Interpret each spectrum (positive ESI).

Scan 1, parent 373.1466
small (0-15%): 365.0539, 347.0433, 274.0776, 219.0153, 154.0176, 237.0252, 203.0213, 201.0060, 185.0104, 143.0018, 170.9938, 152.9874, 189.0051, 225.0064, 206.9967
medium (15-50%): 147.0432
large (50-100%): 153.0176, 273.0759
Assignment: C15H26NaO9+; most likely C15H26O9 as [M+Na]+. No structure assigned. Likely class: Fatty Acyls. A better scan would help confirm this. Confidence 0.88. Retention 255 s.
Candidates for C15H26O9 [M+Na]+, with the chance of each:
- CCCCCCOC1OC(COC(=O)CC(=O)O)C(O)C(O)C1O (in silico): 16%
- not listed: 84%

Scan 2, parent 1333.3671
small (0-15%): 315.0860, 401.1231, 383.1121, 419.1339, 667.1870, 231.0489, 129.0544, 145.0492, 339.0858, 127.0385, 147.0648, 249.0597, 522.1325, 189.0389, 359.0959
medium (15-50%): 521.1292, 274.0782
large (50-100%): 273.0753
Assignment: Small ions: 145.0492 C6H9O4+, 129.0544 C6H9O3+. Formula: undetermined. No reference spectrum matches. Retention 257 s.

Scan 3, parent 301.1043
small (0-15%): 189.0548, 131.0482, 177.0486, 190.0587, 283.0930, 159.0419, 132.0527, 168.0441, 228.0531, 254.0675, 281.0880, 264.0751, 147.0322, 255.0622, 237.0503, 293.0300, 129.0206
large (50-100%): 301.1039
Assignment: Losses from the precursor: H2O to 283.0930, C2H6O to 255.0622. [M+Na]+ of C15H18O5; best candidate, uncertain: Meranzin, COc1ccc2ccc(=O)oc2c1CC(O)C(C)(C)O. Likely class: Coumarins and derivatives. Confidence 0.64. Retention 258 s.
Candidates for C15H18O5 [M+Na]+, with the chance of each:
- Meranzin, COc1ccc2ccc(=O)oc2c1CC(O)C(C)(C)O: 64%
- not listed: 36%

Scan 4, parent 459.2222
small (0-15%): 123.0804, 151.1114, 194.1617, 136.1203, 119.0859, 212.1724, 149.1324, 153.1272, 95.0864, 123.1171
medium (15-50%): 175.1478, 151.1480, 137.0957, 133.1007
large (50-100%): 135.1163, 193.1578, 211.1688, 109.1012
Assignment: Losses from the precursor: C12H20O10 to 135.1163. [M+H]+ of C22H34O10; a weak lead is CC1=CC(=O)CC(C)(C)C1CCC(C)OC1OC(COC(=O)CC(=O)O)C(O)C(O)C1O or something close to it. Likely class: Fatty Acyls. Confidence 0.68. Retention 262 s.
Candidates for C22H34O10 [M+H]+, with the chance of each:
- CC1=CC(=O)CC(C)(C)C1CCC(C)OC1OC(COC(=O)CC(=O)O)C(O)C(O)C1O: 68%
- not listed: 32%

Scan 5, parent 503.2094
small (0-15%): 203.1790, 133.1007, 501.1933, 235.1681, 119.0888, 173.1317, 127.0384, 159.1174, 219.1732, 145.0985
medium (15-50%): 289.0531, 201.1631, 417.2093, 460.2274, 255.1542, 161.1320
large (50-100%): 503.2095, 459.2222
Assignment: Losses from the precursor: C3H2O3 to 417.2093. C21H36NaO12+; most likely C21H36O12 as [M+Na]+. No structure assigned. A better scan would help confirm this. Confidence 0.77. Retention 263 s.

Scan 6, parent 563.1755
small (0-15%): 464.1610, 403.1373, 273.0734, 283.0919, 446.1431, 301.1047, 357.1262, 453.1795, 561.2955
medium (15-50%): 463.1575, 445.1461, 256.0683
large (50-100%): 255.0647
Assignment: Tentative composition C27H31O13+. Confidence 0.88. Retention 270 s.
Candidates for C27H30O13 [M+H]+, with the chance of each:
- CC1OC(OC2C(Oc3cc(O)c4c(=O)cc(-c5ccccc5)oc4c3)OC(CO)C(O)C2O)C(O)C(O)C1O: 8%
- CC1OC(OCC2OC(Oc3ccc(-c4coc5cc(O)ccc5c4=O)cc3)C(O)C(O)C2O)C(O)C(O)C1O: 6%
- CC1OC(OCC2OC(Oc3ccc4c(=O)c(-c5ccc(O)cc5)coc4c3)C(O)C(O)C2O)C(O)C(O)C1O: 5%
- not listed: 81%

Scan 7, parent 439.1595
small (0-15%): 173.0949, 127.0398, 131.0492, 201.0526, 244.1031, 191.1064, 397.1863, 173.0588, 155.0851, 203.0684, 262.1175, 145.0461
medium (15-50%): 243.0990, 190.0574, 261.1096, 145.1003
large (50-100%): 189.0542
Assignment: Tentative composition C21H27O10+. Confidence 0.81. Retention 273 s.

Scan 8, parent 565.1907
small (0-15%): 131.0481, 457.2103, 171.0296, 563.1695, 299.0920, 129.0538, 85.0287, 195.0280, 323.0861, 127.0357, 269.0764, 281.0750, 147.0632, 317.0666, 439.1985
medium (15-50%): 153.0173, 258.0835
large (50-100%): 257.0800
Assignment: [M+H]+ of C27H32O13; a weak lead is CC1OC(OCC2OC(Oc3cc(O)c4c(c3)OC(c3ccccc3)CC4=O)C(O)C(O)C2O)C(O)C(O)C1O or something close to it. Likely class: Flavonoids. Confidence 0.52. Retention 274 s.
Candidates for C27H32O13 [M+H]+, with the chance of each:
- CC1OC(OCC2OC(Oc3cc(O)c4c(c3)OC(c3ccccc3)CC4=O)C(O)C(O)C2O)C(O)C(O)C1O: 24%
- Pinocembrin 7-rhamnosylglucoside, CC1OC(OC2C(Oc3cc(O)c4c(c3)OC(c3ccccc3)CC4=O)OC(CO)C(O)C2O)C(O)C(O)C1O: 17%
- CC1OC(OC2C(O)C(CO)OC(Oc3cc(O)c4c(c3)OC(c3ccccc3)CC4=O)C2O)C(O)C(O)C1O: 4%
- not listed: 55%

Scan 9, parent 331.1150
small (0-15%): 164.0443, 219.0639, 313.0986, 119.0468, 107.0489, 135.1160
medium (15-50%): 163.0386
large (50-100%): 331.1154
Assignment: Tentative formulas, best first: C16H20NaO6+ 0.35. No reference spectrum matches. Retention 280 s.

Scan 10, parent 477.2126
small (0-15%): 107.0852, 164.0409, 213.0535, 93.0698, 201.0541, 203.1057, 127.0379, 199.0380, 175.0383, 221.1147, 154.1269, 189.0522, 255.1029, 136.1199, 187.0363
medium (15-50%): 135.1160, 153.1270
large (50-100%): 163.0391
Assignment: Tentative composition C25H33O9+. Confidence 0.70. Retention 287 s.

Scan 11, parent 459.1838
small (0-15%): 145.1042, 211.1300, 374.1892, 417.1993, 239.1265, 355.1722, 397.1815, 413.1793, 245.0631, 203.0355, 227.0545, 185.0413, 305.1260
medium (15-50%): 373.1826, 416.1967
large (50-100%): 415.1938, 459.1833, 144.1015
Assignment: Losses from the precursor: CO2 to 415.1938, C3H2O3 to 373.1826. C19H32NaO11+; most likely C19H32O11 as [M+Na]+. No structure assigned. Confidence 0.88. Retention 290 s.

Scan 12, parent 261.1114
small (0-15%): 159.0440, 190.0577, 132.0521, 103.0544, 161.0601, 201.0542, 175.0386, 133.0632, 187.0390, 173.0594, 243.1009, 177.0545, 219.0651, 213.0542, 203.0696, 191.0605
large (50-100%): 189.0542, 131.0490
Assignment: [M+H]+ of C15H16O4; a weak lead is Isomeranzin, COc1ccc2ccc(=O)oc2c1CC(=O)C(C)C or something close to it. Likely class: Coumarins and derivatives. Confidence 0.56. Retention 292 s.
Candidates, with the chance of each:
- Meranzin, COc1ccc2ccc(=O)oc2c1CC(O)C(C)(C)O as [M+H-H2O]+: 13%
- Isomeranzin, COc1ccc2ccc(=O)oc2c1CC(=O)C(C)C as [M+H]+: 9%
- Meranzin, COc1ccc2ccc(=O)oc2c1CC1OC1(C)C as [M+H]+: 8%
- not listed: 70%

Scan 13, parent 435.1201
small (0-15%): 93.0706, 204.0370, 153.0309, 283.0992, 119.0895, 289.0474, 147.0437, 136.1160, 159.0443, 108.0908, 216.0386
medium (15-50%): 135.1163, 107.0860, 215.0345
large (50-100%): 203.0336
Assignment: Tentative composition C23H24KO6+. Confidence 0.76. Retention 300 s.

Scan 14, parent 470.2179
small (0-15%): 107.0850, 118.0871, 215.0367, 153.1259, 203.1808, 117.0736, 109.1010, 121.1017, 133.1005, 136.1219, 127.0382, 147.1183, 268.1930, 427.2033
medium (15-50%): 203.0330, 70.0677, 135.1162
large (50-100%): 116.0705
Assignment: C26H32NO7+; most likely C26H31NO7 as [M+H]+. No structure assigned. Confidence 0.72. Retention 301 s.

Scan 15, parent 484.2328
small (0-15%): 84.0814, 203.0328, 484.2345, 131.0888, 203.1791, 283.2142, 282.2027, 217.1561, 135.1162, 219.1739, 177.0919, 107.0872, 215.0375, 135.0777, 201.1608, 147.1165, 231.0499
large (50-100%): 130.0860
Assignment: Small ions: 130.0860 C6H12NO2+. Tentative formulas, best first: C22H39NNaO7S+ 0.11. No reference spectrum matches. Retention 303 s.

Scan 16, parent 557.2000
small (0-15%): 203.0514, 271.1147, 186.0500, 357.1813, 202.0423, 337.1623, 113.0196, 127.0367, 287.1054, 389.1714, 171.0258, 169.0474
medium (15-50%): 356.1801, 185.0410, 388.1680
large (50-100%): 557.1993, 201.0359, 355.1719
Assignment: Tentative composition C27H34NaO11+. Confidence 0.62. Retention 305 s.
Candidates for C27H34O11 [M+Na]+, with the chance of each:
- CC(=CCOc1c2ccoc2cc2oc(=O)ccc12)CCC(OC1OC(CO)C(O)C(O)C1O)C(C)(C)O: 10%
- not listed: 90%

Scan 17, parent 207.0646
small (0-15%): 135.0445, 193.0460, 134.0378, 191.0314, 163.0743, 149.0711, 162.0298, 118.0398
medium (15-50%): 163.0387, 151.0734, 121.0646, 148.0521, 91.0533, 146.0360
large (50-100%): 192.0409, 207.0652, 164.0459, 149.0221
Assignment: Losses from the precursor: CO2 to 163.0743, C3H2O3 to 121.0646. Likely Citropten, COc1cc(OC)c2ccc(=O)oc2c1 (C11H10O4, [M+H]+). Confidence 0.82. Retention 305 s.
Candidates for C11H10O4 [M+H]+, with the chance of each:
- Citropten, COc1cc(OC)c2ccc(=O)oc2c1: 82%
- not listed: 18%

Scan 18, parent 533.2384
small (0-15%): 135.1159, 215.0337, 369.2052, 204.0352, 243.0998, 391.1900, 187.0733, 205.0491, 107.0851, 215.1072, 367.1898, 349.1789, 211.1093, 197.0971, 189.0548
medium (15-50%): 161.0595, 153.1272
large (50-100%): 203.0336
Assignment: Tentative composition C28H37O10+. Confidence 0.55. Retention 306 s.

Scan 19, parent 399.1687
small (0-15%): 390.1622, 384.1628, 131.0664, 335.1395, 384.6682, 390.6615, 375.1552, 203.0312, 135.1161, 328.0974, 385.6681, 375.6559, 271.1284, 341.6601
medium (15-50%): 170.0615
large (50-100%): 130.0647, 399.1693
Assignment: Small ions: 135.1161 C10H15+, 130.0647 C9H8N+. Commonly read as 130.0647 (indole methylene), though other structures fit. Formula: undetermined. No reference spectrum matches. Retention 310 s.

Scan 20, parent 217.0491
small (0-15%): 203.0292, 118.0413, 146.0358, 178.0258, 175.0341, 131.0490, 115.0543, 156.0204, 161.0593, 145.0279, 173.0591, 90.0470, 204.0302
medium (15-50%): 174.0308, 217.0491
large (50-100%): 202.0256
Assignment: Likely Bergapten, COc1c2ccoc2cc2oc(=O)ccc12 or a close isomer (C12H8O4, [M+H]+). Likely class: Coumarins and derivatives. Confidence 0.75. Retention 311 s.
Candidates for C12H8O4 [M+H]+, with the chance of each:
- Bergapten, COc1c2ccoc2cc2oc(=O)ccc12: 46%
- methoxsalen, COc1c2occc2cc2ccc(=O)oc12: 6%
- 4-methoxyfuro[2,3-f]chromen-7-one, COc1cc2oc(=O)ccc2c2occc12: 6%
- not listed: 42%

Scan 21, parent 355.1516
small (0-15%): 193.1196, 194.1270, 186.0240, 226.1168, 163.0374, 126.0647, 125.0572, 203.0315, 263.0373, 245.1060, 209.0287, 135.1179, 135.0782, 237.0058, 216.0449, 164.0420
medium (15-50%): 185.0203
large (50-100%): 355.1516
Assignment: [M+Na]+ of C19H24O5; best candidate, uncertain: Marmin, CC(=CCOc1ccc2ccc(=O)oc2c1)CCC(O)C(C)(C)O. Likely class: Coumarins and derivatives. Confidence 0.66. Retention 311 s.
Candidates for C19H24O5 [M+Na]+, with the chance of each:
- Marmin, CC(=CCOc1ccc2ccc(=O)oc2c1)CCC(O)C(C)(C)O: 66%
- not listed: 34%

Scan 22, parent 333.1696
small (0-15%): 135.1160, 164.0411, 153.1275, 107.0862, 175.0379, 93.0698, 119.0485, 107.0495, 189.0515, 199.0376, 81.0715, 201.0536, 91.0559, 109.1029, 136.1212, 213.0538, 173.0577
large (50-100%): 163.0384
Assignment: [M+H]+ of C19H24O5; best candidate, uncertain: Marmin, CC(=CCOc1ccc2ccc(=O)oc2c1)CCC(O)C(C)(C)O. Confidence 0.62. Retention 314 s.
Candidates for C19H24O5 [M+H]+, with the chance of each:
- Marmin, CC(=CCOc1ccc2ccc(=O)oc2c1)CCC(O)C(C)(C)O: 62%
- not listed: 38%

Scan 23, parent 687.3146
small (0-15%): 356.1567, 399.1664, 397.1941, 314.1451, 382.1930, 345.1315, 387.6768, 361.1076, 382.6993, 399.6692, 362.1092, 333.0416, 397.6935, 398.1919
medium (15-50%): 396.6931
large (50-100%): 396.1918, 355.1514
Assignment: [2M+Na]+ of C19H24O5; best candidate, uncertain: Marmin, CC(=CCOc1ccc2ccc(=O)oc2c1)CCC(O)C(C)(C)O. Another ion of the same compound would help confirm this. Confidence 0.56. Retention 314 s.

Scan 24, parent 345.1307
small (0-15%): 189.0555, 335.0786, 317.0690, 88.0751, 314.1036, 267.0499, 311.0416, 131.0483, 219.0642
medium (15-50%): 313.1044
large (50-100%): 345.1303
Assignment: Losses from the precursor: CH4O to 313.1044. Small ions: 88.0751 C4H10NO+. Formula: undetermined. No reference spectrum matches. Retention 315 s.

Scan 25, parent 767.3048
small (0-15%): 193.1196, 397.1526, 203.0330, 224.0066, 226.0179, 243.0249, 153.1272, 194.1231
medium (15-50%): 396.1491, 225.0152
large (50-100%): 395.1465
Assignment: C42H48NaO12+; most likely C21H24O6 as [2M+Na]+. No structure assigned. Another ion of the same compound would help confirm this. Confidence 0.78. Retention 320 s.

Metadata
Source given for the study: food metagenome
MS platform: maXis
Sample: method: C18 reverse phase UHPLC, ESI positive, Bruker maXis impact HD; material: Pomelo_peel; setting: solid material, frozen; food category: food_source_plant; extract: ethanol-water (19:1)
Study: GFOP - Food - Beverage - Data set 1
